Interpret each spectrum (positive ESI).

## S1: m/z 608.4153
1. 59.050:167 "C3H7O+"
2. 87.045:145 "C4H7O2+"
3. 89.061:338
4. 100.113:172
5. 101.060:134 "C5H9O2+"
6. 115.076:401 "C6H11O2+"
7. 133.087:133
8. 185.118:221 "C10H17O3+"
9. 335.237:361
10. 353.247:504
11. 354.251:144
12. 371.258:999 "C24H35O3+"
13. 372.262:254
14. 555.367:278 "C34H51O6+"
What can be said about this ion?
Ion formula probably C34H58NO8+. RT = 951 s

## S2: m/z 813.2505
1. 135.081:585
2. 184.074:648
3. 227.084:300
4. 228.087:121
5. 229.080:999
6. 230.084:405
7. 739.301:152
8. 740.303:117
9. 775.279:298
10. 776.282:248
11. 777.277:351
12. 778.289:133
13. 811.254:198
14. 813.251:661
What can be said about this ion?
Neutral losses: HCl to 777.277. RT = 934 s

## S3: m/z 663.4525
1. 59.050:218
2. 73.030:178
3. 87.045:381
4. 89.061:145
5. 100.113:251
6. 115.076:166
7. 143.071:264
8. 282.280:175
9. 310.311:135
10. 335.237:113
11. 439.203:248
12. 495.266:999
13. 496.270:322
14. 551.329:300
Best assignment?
[M+H]+ of C42H63O4P; a weak lead is Tris(2,4-di-tert-butylphenyl)phosphate, CC(C)(C)c1ccc(OP(=O)(Oc2ccc(C(C)(C)C)cc2C(C)(C)C)Oc2ccc(C(C)(C)C)cc2C(C)(C)C)c(C(C)(C)C)c1 or something close to it. RT = 927 s

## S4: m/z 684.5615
1. 57.071:545 "C4H9+"
2. 59.050:307 "C3H7O+"
3. 71.087:701 "C5H11+"
4. 73.066:125 "C4H9O+"
5. 85.102:571 "C6H13+"
6. 87.045:123 "C4H7O2+"
7. 89.061:601
8. 99.117:147 "C7H15+"
9. 100.113:130
10. 105.070:174 "C8H9+"
11. 117.091:170 "C6H13O2+"
12. 121.065:157 "C8H9O+"
13. 596.392:999
14. 597.396:336
Identity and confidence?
Composition C36H78NO10+; not identified further. Class: Organooxygen compounds. RT = 946 s

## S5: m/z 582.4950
1. 57.071:304 "C4H9+"
2. 59.050:114 "C3H7O+"
3. 71.087:447 "C5H11+"
4. 73.030:125 "C3H5O2+"
5. 73.066:114 "C4H9O+"
6. 85.102:297 "C6H13+"
7. 87.045:124 "C4H7O2+"
8. 89.061:999
9. 90.092:130
10. 100.113:306
11. 115.076:144 "C6H11O2+"
12. 133.087:113
13. 282.278:232
14. 299.306:126
Identity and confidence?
Ion formula probably C31H68NO8+. RT = 931 s

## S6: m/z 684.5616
1. 57.071:828 "C4H9+"
2. 59.050:383 "C3H7O+"
3. 71.087:999 "C5H11+"
4. 73.066:177 "C4H9O+"
5. 85.102:749 "C6H13+"
6. 87.045:180 "C4H7O2+"
7. 89.061:732
8. 97.102:168 "C7H13+"
9. 99.118:190 "C7H15+"
10. 117.091:166 "C6H13O2+"
11. 121.065:428 "C8H9O+"
12. 133.086:178
13. 596.393:664
14. 597.400:186
What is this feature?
Likely formula C36H74O10 ([M+NH4]+, ion C36H78NO10+). RT = 935 s.
Structure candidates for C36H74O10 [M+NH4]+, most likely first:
CCCCCCCCCCCCOCC(C)OCC(C)OCC(C)OCC(C)OCC(C)OCC(C)OCCOCCOCCO 0.23
CCCCCCCCCCCCCCCCCCOCCOCCOCCOCCOCCOCCOCCOCCOCCO 0.06
CCCCCCCCCCCCCCOCC(C)OCC(C)OCC(C)OCC(C)OCCOCCOCCOCCOCCO 0.04
none of these 0.67

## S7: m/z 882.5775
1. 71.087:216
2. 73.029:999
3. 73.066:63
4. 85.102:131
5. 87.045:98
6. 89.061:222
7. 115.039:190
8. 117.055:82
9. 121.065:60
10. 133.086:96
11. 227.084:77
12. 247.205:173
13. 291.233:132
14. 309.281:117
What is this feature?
By mass alone: 117.055 C5H9O3+, 115.039 C5H7O3+, 89.061 C4H9O2+, 87.045 C4H7O2+, 85.102 C6H13+, 73.066 C4H9O+, 73.029 C3H5O2+, 71.087 C5H11+. Often a marker: 89.061 (polyethylene glycol unit); isomers are possible. RT = 947 s

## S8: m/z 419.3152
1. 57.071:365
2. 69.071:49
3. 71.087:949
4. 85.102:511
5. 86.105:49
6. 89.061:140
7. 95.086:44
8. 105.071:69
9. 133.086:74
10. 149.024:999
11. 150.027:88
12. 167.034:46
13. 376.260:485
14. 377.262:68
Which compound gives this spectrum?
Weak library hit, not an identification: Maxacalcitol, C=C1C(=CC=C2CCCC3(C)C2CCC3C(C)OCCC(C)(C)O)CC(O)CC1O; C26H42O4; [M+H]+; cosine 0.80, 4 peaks. Formula candidates: C26H43O4+, score 0.74. If C26H43O4+: assigned ions: 167.034 C8H7O4+, 149.024 C8H5O3+, 105.071 C8H9+, 95.086 C7H11+, 85.102 C6H13+, 71.087 C5H11+, 69.071 C5H9+, 57.071 C4H9+. RT = 946 s

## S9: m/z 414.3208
1. 57.071:209 "C4H9+"
2. 71.087:776 "C5H11+"
3. 85.102:494 "C6H13+"
4. 89.061:999
5. 121.065:834 "C8H9O+"
6. 133.086:512
7. 147.081:92 "C10H11O+"
8. 165.091:705 "C10H13O2+"
9. 177.113:121
10. 209.118:184 "C12H17O3+"
11. 247.206:142
12. 271.154:652 "C14H23O5+"
13. 272.157:99
14. 291.232:147
Best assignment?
[M+NH4]+ of C23H40O5; a weak lead is nonoxynol 4, CCCCCCCCCc1ccc(OCCOCCOCCOCCO)cc1 or something close to it. RT = 938 s.
Structure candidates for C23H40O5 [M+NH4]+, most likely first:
CCCCCCC(C)(C)c1ccc(OCCOCCOCCOCCO)cc1 0.30
nonoxynol 4, CCCCCCCCCc1ccc(OCCOCCOCCOCCO)cc1 0.15
none of these 0.55

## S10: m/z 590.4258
1. 57.071:120 "C4H9+"
2. 71.087:301 "C5H11+"
3. 85.102:195 "C6H13+"
4. 87.045:130 "C4H7O2+"
5. 89.061:999
6. 100.113:123
7. 121.065:173 "C8H9O+"
8. 133.086:543
9. 149.096:114 "C10H13O+"
10. 165.091:154 "C10H13O2+"
11. 177.112:104
12. 247.205:193 "C17H27O+"
13. 291.232:262 "C19H31O2+"
14. 484.342:288 "C27H48O7+•"
Annotation?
[M+NH4]+ of C31H56O9; a weak lead is CCCCCCCCCc1ccc(OCCOCCOCCOCCOCCOCCOCCOCCO)cc1 or something close to it. RT = 929 s.
Structure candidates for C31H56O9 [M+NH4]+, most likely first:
CCCCCCCCCc1ccc(OCCOCCOCCOCCOCCOCCOCCOCCO)cc1 0.16
none of these 0.84

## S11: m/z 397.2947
1. 57.071:265 "C4H9+"
2. 71.087:742 "C5H11+"
3. 85.102:426 "C6H13+"
4. 89.061:960
5. 93.071:61 "C7H9+"
6. 121.065:999 "C8H9O+"
7. 122.069:89
8. 133.086:343
9. 147.081:109 "C10H11O+"
10. 165.091:580 "C10H13O2+"
11. 166.095:70
12. 209.117:81 "C12H17O3+"
13. 247.206:138 "C17H27O+"
14. 271.155:125 "C14H23O5+"
Annotation?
[M+H]+ of C23H40O5; a weak lead is nonoxynol 4, CCCCCCCCCc1ccc(OCCOCCOCCOCCO)cc1 or something close to it. RT = 933 s.
Structure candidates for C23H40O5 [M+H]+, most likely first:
CCCCCCC(C)(C)c1ccc(OCCOCCOCCOCCO)cc1 0.17
nonoxynol 4, CCCCCCCCCc1ccc(OCCOCCOCCOCCO)cc1 0.15
none of these 0.68

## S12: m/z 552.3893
1. 57.071:283 "C4H9+"
2. 71.087:326 "C5H11+"
3. 73.066:183 "C4H9O+"
4. 85.102:187 "C6H13+"
5. 89.061:621
6. 100.113:234
7. 105.071:367 "C8H9+"
8. 143.071:380
9. 282.279:183 "C18H36NO+"
10. 339.269:252
11. 357.279:999 "C24H37O2+"
12. 358.282:313
13. 429.338:238 "C28H45O3+"
14. 499.341:132 "C31H47O5+"
What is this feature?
Ion formula probably C31H54NO7+. RT = 949 s

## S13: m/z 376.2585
1. 57.071:10 "C4H9+"
2. 69.071:17 "C5H9+"
3. 89.060:14
4. 105.071:43 "C8H9+"
5. 107.071:18 "C4H11O3+"
6. 115.076:12 "C6H11O2+"
7. 135.118:12 "C10H15+"
8. 143.071:35
9. 209.129:10 "C11H17N2O2+"
10. 292.202:17 "C16H26N3O2+"
11. 293.185:36 "C16H25N2O3+"
12. 302.186:50 "C17H24N3O2+"
13. 358.249:16 "C21H32N3O2+"
14. 376.259:999 "C21H34N3O3+ precursor"
Identity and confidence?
[M+H]+ of C21H33N3O3; a weak lead is CC(C)(C)C(=O)Nc1cc(NC(=O)C(C)(C)C)cc(NC(=O)C(C)(C)C)c1 or something close to it. RT = 939 s.
Structure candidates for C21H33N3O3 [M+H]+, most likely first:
CC(C)(C)C(=O)Nc1cc(NC(=O)C(C)(C)C)cc(NC(=O)C(C)(C)C)c1 0.23
CC(C)(C)C(=O)c1c(N)c(C(=O)C(C)(C)C)c(N)c(C(=O)C(C)(C)C)c1N 0.03
none of these 0.74

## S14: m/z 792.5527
1. 57.071:642 "C4H9+"
2. 67.055:591 "C5H7+"
3. 71.087:876 "C5H11+"
4. 73.029:635 "C3H5O2+"
5. 81.071:686 "C6H9+"
6. 85.102:540 "C6H13+"
7. 91.055:482 "C7H7+"
8. 93.071:475 "C7H9+"
9. 95.086:824 "C7H11+"
10. 109.102:512 "C8H13+"
11. 115.039:453 "C5H7O3+"
12. 184.074:930 "C5H15NO4P+"
13. 651.534:999
14. 652.537:480
Which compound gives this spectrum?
Composition C45H79NO8P+; not identified further. RT = 951 s

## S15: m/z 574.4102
1. 73.029:191 "C3H5O2+"
2. 89.061:193
3. 100.113:181 "C6H14N+"
4. 105.071:259 "C8H9+"
5. 115.076:233 "C6H11O2+"
6. 337.252:323 "C24H33O+"
7. 355.263:284 "C24H35O2+"
8. 412.284:315
9. 430.297:147 "C26H40NO4+"
10. 484.342:999 "C30H46NO4+"
11. 485.346:371
12. 556.400:614 "C34H54NO5+"
13. 557.403:300
14. 574.414:273 "C34H56NO6+ precursor"
What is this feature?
Ion formula probably C34H56NO6+. RT = 933 s

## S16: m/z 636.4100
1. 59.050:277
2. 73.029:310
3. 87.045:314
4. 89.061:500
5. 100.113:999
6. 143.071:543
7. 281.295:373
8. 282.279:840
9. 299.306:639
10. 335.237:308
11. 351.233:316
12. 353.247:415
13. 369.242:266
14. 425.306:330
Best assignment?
By mass alone: 100.113 C6H14N+, 89.061 C4H9O2+, 87.045 C4H7O2+, 73.029 C3H5O2+, 59.050 C3H7O+. Often a marker: 89.061 (polyethylene glycol unit); isomers are possible. RT = 951 s

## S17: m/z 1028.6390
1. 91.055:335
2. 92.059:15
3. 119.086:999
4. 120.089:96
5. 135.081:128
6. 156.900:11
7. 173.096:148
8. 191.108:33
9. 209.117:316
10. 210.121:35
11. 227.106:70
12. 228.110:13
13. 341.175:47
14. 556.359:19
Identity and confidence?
By mass alone: 119.086 C9H11+, 91.055 C7H7+. Often a marker: 91.055 (benzyl or tropylium); isomers are possible. RT = 950 s

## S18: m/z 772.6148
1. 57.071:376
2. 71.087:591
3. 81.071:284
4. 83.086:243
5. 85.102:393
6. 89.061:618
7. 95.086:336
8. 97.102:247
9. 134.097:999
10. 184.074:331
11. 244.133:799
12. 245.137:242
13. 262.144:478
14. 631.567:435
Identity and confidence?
By mass alone: 134.097 C9H12N+, 97.102 C7H13+, 95.086 C7H11+, 89.061 C4H9O2+, 85.102 C6H13+, 83.086 C6H11+, 81.071 C6H9+, 71.087 C5H11+, 57.071 C4H9+. Often a marker: 89.061 (polyethylene glycol unit); isomers are possible. RT = 943 s

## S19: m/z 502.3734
1. 57.071:127 "C4H9+"
2. 71.087:377 "C5H11+"
3. 85.102:229 "C6H13+"
4. 87.045:213 "C4H7O2+"
5. 89.061:999
6. 109.102:148 "C8H13+"
7. 121.065:368 "C8H9O+"
8. 127.112:149 "C8H15O+"
9. 133.086:654
10. 165.091:381 "C10H13O2+"
11. 177.113:145
12. 209.117:125 "C12H17O3+"
13. 247.206:209 "C17H27O+"
14. 291.232:263
What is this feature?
[M+NH4]+ of C27H48O7; a weak lead is CCCCCCCCCc1ccc(OCCOCCOCCOCCOCCOCCO)cc1 or something close to it. RT = 947 s.
Structure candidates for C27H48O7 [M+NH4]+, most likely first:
CCCCCCC(C)(C)c1ccc(OCCOCCOCCOCCOCCOCCO)cc1 0.21
CCCCCCCCCc1ccc(OCCOCCOCCOCCOCCOCCO)cc1 0.14
none of these 0.65

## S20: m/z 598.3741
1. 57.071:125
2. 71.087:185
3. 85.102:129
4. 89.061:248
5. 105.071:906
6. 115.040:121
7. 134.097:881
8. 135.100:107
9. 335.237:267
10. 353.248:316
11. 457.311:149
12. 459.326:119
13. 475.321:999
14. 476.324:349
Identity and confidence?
By mass alone: 134.097 C9H12N+, 115.040 C5H7O3+, 105.071 C8H9+, 89.061 C4H9O2+, 85.102 C6H13+, 71.087 C5H11+, 57.071 C4H9+. Often a marker: 89.061 (polyethylene glycol unit); isomers are possible. RT = 938 s

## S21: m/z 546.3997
1. 57.071:100 "C4H9+"
2. 71.087:335 "C5H11+"
3. 85.102:205 "C6H13+"
4. 87.045:118 "C4H7O2+"
5. 89.061:999
6. 121.065:217 "C8H9O+"
7. 133.087:595
8. 147.081:78 "C10H11O+"
9. 165.091:226 "C10H13O2+"
10. 177.113:121
11. 209.117:90 "C12H17O3+"
12. 247.206:253 "C17H27O+"
13. 291.232:316 "C19H31O2+"
14. 292.235:61
What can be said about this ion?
[M+NH4]+ of C29H52O8; a weak lead is CCCCCCCCCc1ccc(OCCOCCOCCOCCOCCOCCOCCO)cc1 or something close to it. RT = 930 s.
Structure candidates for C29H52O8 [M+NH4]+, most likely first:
CCCCCCCCCc1ccc(OCCOCCOCCOCCOCCOCCOCCO)cc1 0.22
CCCCCCC(C)(C)c1ccc(OCCOCCOCCOCCOCCOCCOCCO)cc1 0.18
none of these 0.60

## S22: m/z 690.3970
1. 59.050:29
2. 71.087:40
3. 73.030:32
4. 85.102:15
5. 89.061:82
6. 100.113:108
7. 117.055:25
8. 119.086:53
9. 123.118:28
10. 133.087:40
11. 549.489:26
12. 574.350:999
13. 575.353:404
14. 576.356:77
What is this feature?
By mass alone: 119.086 C9H11+, 100.113 C6H14N+, 89.061 C4H9O2+. RT = 943 s

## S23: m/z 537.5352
1. 57.071:23
2. 71.087:40 "C5H11+"
3. 85.102:29
4. 89.061:21
5. 254.248:14
6. 281.295:222 "C18H37N2+"
7. 282.279:999 "C18H36NO+"
8. 283.283:218
9. 284.286:16
10. 299.306:227 "C18H39N2O+"
11. 300.309:47
12. 310.309:15
13. 381.799:14
14. 426.798:21
What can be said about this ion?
[M+H]+ of C34H68N2O2; a weak lead is N-[2-(hexadecanoylamino)ethyl]hexadecanamide, CCCCCCCCCCCCCCCC(=O)NCCNC(=O)CCCCCCCCCCCCCCC or something close to it. Class: Fatty Acyls. RT = 947 s.
Structure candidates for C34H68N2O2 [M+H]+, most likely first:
N-[2-(hexadecanoylamino)ethyl]hexadecanamide, CCCCCCCCCCCCCCCC(=O)NCCNC(=O)CCCCCCCCCCCCCCC 0.68
none of these 0.32

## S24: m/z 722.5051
1. 57.071:299 "C4H9+"
2. 71.087:582 "C5H11+"
3. 73.029:330 "C3H5O2+"
4. 85.102:421 "C6H13+"
5. 87.045:326 "C4H7O2+"
6. 89.061:878 "C4H9O2+"
7. 95.086:372 "C7H11+"
8. 100.113:999
9. 133.086:379 "C6H13O3+"
10. 579.534:424
11. 580.541:379
12. 683.272:397
13. 685.275:842
14. 686.275:304
Best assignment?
Ion formula probably C37H72NO12+. This scan alone may not settle the call. RT = 931 s

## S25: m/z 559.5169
1. 57.071:33 "C4H9+"
2. 71.087:32 "C5H11+"
3. 73.029:97 "C3H5O2+"
4. 87.045:39 "C4H7O2+"
5. 89.061:73
6. 100.113:37 "C6H14N+"
7. 115.040:62
8. 115.076:25 "C6H11O2+"
9. 121.065:26 "C8H9O+"
10. 133.087:41
11. 165.091:20 "C10H13O2+"
12. 186.222:235 "C12H28N+"
13. 470.333:52
14. 559.517:999 "C34H68N2NaO2+ precursor"
Best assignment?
[M+Na]+ of C34H68N2O2; a weak lead is N-[2-(hexadecanoylamino)ethyl]hexadecanamide, CCCCCCCCCCCCCCCC(=O)NCCNC(=O)CCCCCCCCCCCCCCC or something close to it. Another ion of the same compound would help confirm this. RT = 948 s

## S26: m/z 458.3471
1. 57.071:156 "C4H9+"
2. 71.087:514 "C5H11+"
3. 85.102:300 "C6H13+"
4. 89.061:999
5. 121.065:515 "C8H9O+"
6. 133.086:681
7. 147.081:87 "C10H11O+"
8. 165.091:517 "C10H13O2+"
9. 166.095:55
10. 177.113:94
11. 209.118:191 "C12H17O3+"
12. 247.206:224 "C17H27O+"
13. 291.232:217
14. 315.181:274 "C16H27O6+"
What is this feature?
[M+NH4]+ of C25H44O6; a weak lead is CCCCCCCCCc1ccc(OCCOCCOCCOCCOCCO)cc1 or something close to it. Class: Benzene and substituted derivatives. RT = 934 s.
Structure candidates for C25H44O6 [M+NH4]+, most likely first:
CCCCCCCCCc1ccc(OCCOCCOCCOCCOCCO)cc1 0.17
CCCCCCC(C)(C)c1ccc(OCCOCCOCCOCCOCCO)cc1 0.13
none of these 0.70

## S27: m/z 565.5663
1. 89.060:56
2. 100.113:26
3. 133.086:28
4. 175.112:82 "C12H15O+"
5. 281.295:212 "C18H37N2+"
6. 282.279:999 "C18H36NO+"
7. 283.283:177
8. 299.306:211 "C18H39N2O+"
9. 300.310:46
10. 309.327:225 "C20H41N2+"
11. 310.310:966 "C20H40NO+"
12. 311.314:227
13. 327.337:196 "C20H43N2O+"
14. 328.340:40
What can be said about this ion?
Likely N-[2-(hexadecanoylamino)ethyl]octadecanamide, CCCCCCCCCCCCCCCCCC(=O)NCCNC(=O)CCCCCCCCCCCCCCC or a close isomer (C36H72N2O2, [M+H]+). RT = 948 s.
Structure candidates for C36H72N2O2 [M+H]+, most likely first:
N-[2-(hexadecanoylamino)ethyl]octadecanamide, CCCCCCCCCCCCCCCCCC(=O)NCCNC(=O)CCCCCCCCCCCCCCC 0.73
none of these 0.27

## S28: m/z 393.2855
1. 57.071:12
2. 71.087:33
3. 89.061:10
4. 149.024:167 "C8H5O3+"
5. 150.027:36
6. 167.034:10
7. 376.260:999 "C21H34N3O3+"
8. 377.263:267
9. 378.265:27
What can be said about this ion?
Ion formula probably C21H37N4O3+. RT = 946 s.
Structure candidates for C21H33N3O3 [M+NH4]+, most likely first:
CC(C)(C)C(=O)Nc1cc(NC(=O)C(C)(C)C)cc(NC(=O)C(C)(C)C)c1 0.25
none of these 0.75

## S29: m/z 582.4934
1. 57.071:288 "C4H9+"
2. 59.050:136 "C3H7O+"
3. 71.087:466 "C5H11+"
4. 73.029:139 "C3H5O2+"
5. 73.066:144 "C4H9O+"
6. 85.102:320 "C6H13+"
7. 87.045:152 "C4H7O2+"
8. 89.061:999
9. 100.113:218
10. 115.076:137 "C6H11O2+"
11. 119.086:129 "C9H11+"
12. 281.295:151
13. 282.279:346 "C18H36NO+"
14. 299.307:192
Annotation?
Ion formula probably C31H68NO8+. RT = 945 s

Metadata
Organism: Fusarium fujikuroi
Mass spectrometer: Q Exactive
Run details: treatment: conditioned medium of R. solanacearum ΔrmyA mutant (no ralsolamycin); material: culture extract; medium: high-nitrogen ICI medium (60 mM NH4NO3)
Title: Fusarium
